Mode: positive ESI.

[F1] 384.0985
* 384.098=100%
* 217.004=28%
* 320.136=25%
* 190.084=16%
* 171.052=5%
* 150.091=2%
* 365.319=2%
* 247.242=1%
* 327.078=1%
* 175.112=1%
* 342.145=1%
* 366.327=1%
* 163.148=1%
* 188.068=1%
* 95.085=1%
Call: Likely Omeprazole sulfone, COc1ccc2nc(S(=O)(=O)Cc3ncc(C)c(OC)c3C)[nH]c2c1 (C17H19N3O4S, [M+Na]+). It comes off at 180 s.
Chance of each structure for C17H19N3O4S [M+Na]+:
Omeprazole sulfone, COc1ccc2nc(S(=O)(=O)Cc3ncc(C)c(OC)c3C)[nH]c2c1 (0.87)
5-hydroxyomeprazole, COc1ccc2nc([S+]([O-])Cc3ncc(CO)c(OC)c3C)[nH]c2c1 (0.05)
none of these (0.08)
Peaks:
150.091: C9H12NO+ (piece *Cc1ncc(C)c(OC)c1C)
171.052: C8H8N2NaO+
175.112: C12H15O+
190.084: C9H13NNaO2+
217.004: C8H6N2NaO2S+
320.136: C17H19N3NaO2+ loss of O2S
327.078: C15H16N2NaO3S+ loss of C2H3NO
384.098: precursor

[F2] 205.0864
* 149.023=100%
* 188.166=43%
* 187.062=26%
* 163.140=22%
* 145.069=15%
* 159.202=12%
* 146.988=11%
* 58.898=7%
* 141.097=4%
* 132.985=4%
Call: Best ion formula, uncertain: C12H13O3+. A better scan would help confirm this. Much of the strong signal is not assigned to this ion. It comes off at 166 s.

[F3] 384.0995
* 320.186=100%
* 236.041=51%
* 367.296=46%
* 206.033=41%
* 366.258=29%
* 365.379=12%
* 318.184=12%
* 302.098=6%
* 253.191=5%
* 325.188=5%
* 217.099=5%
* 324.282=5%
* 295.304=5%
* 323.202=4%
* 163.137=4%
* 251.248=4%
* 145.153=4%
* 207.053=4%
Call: Composition C17H19N3NaO4S+; not identified further. A better scan would help confirm this. Much of the strong signal is not assigned to this ion. It comes off at 165 s.

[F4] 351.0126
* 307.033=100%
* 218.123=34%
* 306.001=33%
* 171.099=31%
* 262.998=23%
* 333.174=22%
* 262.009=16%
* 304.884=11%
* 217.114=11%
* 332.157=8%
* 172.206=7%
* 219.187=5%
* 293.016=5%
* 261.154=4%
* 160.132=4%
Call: Reads as iron adduct ion (FeC12H16O7Na+). A better scan would help confirm this. It comes off at 135 s.

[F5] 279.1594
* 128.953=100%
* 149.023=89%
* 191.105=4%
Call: Best ion formula, uncertain: C16H23O4+. A better scan would help confirm this. It comes off at 156 s.

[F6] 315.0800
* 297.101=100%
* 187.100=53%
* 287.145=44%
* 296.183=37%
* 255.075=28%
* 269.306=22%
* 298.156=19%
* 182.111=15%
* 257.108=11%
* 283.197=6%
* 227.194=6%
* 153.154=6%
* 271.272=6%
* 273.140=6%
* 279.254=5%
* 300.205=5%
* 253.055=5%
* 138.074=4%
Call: Best ion formula, uncertain: C10H16N2NaO8+. Another ion of the same compound would help confirm this. Much of the strong signal is not assigned to this ion. It comes off at 133 s.

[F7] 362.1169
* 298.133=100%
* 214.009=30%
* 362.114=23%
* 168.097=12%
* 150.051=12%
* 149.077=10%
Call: Composition C17H20N3O4S+; not identified further. A better scan would help confirm this. It comes off at 173 s.

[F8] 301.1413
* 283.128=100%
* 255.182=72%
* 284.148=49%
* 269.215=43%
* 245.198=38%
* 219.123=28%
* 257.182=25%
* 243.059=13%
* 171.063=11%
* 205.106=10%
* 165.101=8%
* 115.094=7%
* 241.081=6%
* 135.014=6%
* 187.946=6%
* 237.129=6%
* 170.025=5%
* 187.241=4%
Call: Best ion formula, uncertain: C16H22NaO4+. Another ion of the same compound would help confirm this. It comes off at 150 s.

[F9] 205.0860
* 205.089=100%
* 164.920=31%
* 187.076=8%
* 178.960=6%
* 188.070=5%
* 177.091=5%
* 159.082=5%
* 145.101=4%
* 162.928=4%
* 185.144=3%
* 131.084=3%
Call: Losses from the precursor: H2O to 187.076, CO to 177.091, CH2O2 to 159.082. Small ions: 145.101 C11H13+. No confident formula. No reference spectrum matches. It comes off at 175 s.

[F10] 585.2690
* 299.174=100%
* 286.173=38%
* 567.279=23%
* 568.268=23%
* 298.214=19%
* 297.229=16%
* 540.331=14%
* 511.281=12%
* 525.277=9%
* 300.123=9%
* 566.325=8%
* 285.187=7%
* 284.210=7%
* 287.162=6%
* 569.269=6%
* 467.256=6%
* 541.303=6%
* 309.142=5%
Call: Best ion formula, uncertain: C33H37N4O6+. A better scan would help confirm this. It comes off at 139 s.
Peaks:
286.173: C22H22+•
299.174: C18H23N2O2+
300.123: C17H18NO4+
511.281: C32H37N3O3+•
568.268: C33H36N4O5+•

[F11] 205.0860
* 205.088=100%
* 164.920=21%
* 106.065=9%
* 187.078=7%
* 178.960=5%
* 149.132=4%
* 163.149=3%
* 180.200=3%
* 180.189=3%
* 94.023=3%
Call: No confident formula. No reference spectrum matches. It comes off at 184 s.

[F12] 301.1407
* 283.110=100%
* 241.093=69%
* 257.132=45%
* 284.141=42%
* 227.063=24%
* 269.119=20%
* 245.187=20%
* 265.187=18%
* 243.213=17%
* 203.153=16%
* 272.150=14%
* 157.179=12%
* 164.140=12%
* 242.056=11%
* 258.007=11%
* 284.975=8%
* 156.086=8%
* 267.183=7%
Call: Best ion formula, uncertain: C16H22NaO4+. Another ion of the same compound would help confirm this. It comes off at 189 s.

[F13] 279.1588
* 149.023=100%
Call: Likely formula C16H22O4 ([M+H]+, ion C16H23O4+). Likely class: Benzene and substituted derivatives. It comes off at 199 s.
Chance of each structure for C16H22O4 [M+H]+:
Dibutyl phthalate, CCCCOC(=O)c1ccccc1C(=O)OCCCC (0.27)
Diisobutyl phthalate, CC(C)COC(=O)c1ccccc1C(=O)OCC(C)C (0.07)
Octyl hydrogen phthalate, CCCCCCCCOC(=O)c1ccccc1C(=O)O (0.05)
none of these (0.61)
Peaks:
149.023: C8H5O3+

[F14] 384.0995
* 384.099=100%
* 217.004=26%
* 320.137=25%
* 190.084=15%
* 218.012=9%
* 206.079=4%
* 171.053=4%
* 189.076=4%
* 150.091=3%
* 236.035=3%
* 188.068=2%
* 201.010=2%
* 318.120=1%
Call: Likely Omeprazole sulfone, COc1ccc2nc(S(=O)(=O)Cc3ncc(C)c(OC)c3C)[nH]c2c1 (C17H19N3O4S, [M+Na]+). It comes off at 164 s.
Chance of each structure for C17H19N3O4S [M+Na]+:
Omeprazole sulfone, COc1ccc2nc(S(=O)(=O)Cc3ncc(C)c(OC)c3C)[nH]c2c1 (0.86)
5-hydroxyomeprazole, COc1ccc2nc([S+]([O-])Cc3ncc(CO)c(OC)c3C)[nH]c2c1 (0.05)
none of these (0.09)
Peaks:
150.091: C9H12NO+ (piece *Cc1ncc(C)c(OC)c1C)
171.053: C8H8N2NaO+
188.068: C9H11NNaO2+
189.076: C9H12NNaO2+•
190.084: C9H13NNaO2+
201.010: C8H6N2NaOS+
206.079: C9H13NNaO3+
217.004: C8H6N2NaO2S+
236.035: C9H11NNaO3S+
320.137: C17H19N3NaO2+ loss of O2S
384.099: precursor

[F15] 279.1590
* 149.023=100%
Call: Likely formula C16H22O4 ([M+H]+, ion C16H23O4+). Likely class: Benzene and substituted derivatives. A better scan would help confirm this. It comes off at 187 s.
Chance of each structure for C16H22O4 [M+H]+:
Dibutyl phthalate, CCCCOC(=O)c1ccccc1C(=O)OCCCC (0.30)
Diisobutyl phthalate, CC(C)COC(=O)c1ccccc1C(=O)OCC(C)C (0.07)
MEHP, CCCCC(CC)COC(=O)c1ccccc1C(=O)O (0.04)
Octyl hydrogen phthalate, CCCCCCCCOC(=O)c1ccccc1C(=O)O (0.04)
none of these (0.55)
Peaks:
149.023: C8H5O3+

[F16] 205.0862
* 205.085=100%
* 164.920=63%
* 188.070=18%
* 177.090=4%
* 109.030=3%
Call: Reads as inorganic or metal-containing ion. A better scan would help confirm this. It comes off at 150 s.

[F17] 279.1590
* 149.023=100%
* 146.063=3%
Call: Best ion formula, uncertain: C16H23O4+. Likely class: Benzene and substituted derivatives. It comes off at 177 s.
Chance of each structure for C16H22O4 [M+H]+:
Dibutyl phthalate, CCCCOC(=O)c1ccccc1C(=O)OCCCC (0.27)
none of these (0.73)
Peaks:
149.023: C8H5O3+

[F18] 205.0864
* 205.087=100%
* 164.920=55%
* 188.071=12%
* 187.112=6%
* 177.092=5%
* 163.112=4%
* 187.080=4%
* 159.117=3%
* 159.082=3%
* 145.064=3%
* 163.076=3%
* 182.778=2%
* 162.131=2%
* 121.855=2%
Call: Best ion formula, uncertain: C12H13O3+. A better scan would help confirm this. It comes off at 165 s.

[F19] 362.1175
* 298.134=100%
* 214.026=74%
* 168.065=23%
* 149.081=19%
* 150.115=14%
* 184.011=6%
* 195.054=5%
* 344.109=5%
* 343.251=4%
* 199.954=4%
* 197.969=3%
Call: Composition C17H20N3O4S+; not identified further. A better scan would help confirm this. It comes off at 162 s.
Peaks:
149.081: C6H13O4+
150.115: C9H14N2+•
168.065: C8H10NO3+
195.054: C12H7N2O+

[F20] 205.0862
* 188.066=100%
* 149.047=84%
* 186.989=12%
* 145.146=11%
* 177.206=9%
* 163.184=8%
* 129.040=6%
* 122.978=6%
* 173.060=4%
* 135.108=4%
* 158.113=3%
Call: Best ion formula, uncertain: C12H13O3+. A better scan would help confirm this. Much of the strong signal is not assigned to this ion. It comes off at 151 s.

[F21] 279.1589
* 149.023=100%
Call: Likely formula C16H22O4 ([M+H]+, ion C16H23O4+). Likely class: Benzene and substituted derivatives. It comes off at 144 s.
Chance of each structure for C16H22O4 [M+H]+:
Dibutyl phthalate, CCCCOC(=O)c1ccccc1C(=O)OCCCC (0.27)
Diisobutyl phthalate, CC(C)COC(=O)c1ccccc1C(=O)OCC(C)C (0.05)
Octyl hydrogen phthalate, CCCCCCCCOC(=O)c1ccccc1C(=O)O (0.05)
none of these (0.63)
Peaks:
149.023: C8H5O3+

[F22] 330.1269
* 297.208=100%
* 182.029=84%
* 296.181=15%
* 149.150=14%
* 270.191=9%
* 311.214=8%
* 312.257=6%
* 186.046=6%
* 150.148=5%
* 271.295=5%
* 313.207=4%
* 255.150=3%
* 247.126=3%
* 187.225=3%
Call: Composition C17H20N3O2S+; not identified further. A better scan would help confirm this. Much of the strong signal is not assigned to this ion. It comes off at 186 s.

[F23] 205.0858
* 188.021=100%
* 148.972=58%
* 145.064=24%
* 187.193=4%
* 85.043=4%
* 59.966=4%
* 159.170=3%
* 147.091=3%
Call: Best ion formula, uncertain: C12H13O3+. A better scan would help confirm this. Much of the strong signal is not assigned to this ion. It comes off at 144 s.

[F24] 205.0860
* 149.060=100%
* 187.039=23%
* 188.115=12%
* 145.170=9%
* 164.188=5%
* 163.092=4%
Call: Best ion formula, uncertain: C12H13O3+. A better scan would help confirm this. It comes off at 176 s.
Peaks:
149.060: C9H9O2+ loss of C3H4O

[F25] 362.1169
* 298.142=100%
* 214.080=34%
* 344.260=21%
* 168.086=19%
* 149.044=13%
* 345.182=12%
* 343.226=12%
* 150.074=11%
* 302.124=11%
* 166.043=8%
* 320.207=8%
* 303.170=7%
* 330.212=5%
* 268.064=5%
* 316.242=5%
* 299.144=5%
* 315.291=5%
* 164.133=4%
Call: Composition C17H20N3O4S+; not identified further. A better scan would help confirm this. Much of the strong signal is not assigned to this ion. It comes off at 184 s.

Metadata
Organism or sample type: Homo sapiens
Material: plasma
Method: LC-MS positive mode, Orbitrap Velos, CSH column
Extract: modified Folch chloroform/methanol
Title: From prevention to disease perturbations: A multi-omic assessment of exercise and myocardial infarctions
